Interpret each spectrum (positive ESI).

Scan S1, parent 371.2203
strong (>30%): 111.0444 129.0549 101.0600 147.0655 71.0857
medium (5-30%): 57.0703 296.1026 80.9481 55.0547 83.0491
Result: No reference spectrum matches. Formula candidates: C16H36O7P+ (score 0.64, explains 80%); C21H32NaO4+ (score 0.14, explains 80%). Top candidate: [M+H]+ of C16H35O7P. If C16H36O7P+: main product ions: 147.0655 C6H11O4+, 129.0549 C6H9O3+, 111.0444 C6H7O2+, 101.0600 C5H9O2+, 83.0491 C5H7O+, 71.0857 C5H11+, 57.0703 C4H9+, 55.0547 C4H7+. It comes off at 16.3 min.

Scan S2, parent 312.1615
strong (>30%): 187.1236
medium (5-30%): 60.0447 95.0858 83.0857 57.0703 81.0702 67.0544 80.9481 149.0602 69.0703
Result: Tentative composition C19H22NO3+. This scan alone may not settle the call. (p = 0.75). It comes off at 16.3 min.
Peak formulas, by exact mass: 57.0703 = C4H9+; 60.0447 = C2H6NO+; 67.0544 = C5H7+; 69.0703 = C5H9+; 81.0702 = C6H9+; 83.0857 = C6H11+; 95.0858 = C7H11+; 149.0602 = C9H9O2+

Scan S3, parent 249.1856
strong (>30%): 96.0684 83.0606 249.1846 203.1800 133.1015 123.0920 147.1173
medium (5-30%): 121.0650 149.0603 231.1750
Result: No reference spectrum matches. No confident formula. Losses from the precursor: H2O to 231.1750, CH2O2 to 203.1800. By mass alone: 147.1173 C11H15+, 133.1015 C10H13+, 121.0650 C8H9O+. It comes off at 16.3 min.

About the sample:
Mass spectrometer: Q Exactive
Preparation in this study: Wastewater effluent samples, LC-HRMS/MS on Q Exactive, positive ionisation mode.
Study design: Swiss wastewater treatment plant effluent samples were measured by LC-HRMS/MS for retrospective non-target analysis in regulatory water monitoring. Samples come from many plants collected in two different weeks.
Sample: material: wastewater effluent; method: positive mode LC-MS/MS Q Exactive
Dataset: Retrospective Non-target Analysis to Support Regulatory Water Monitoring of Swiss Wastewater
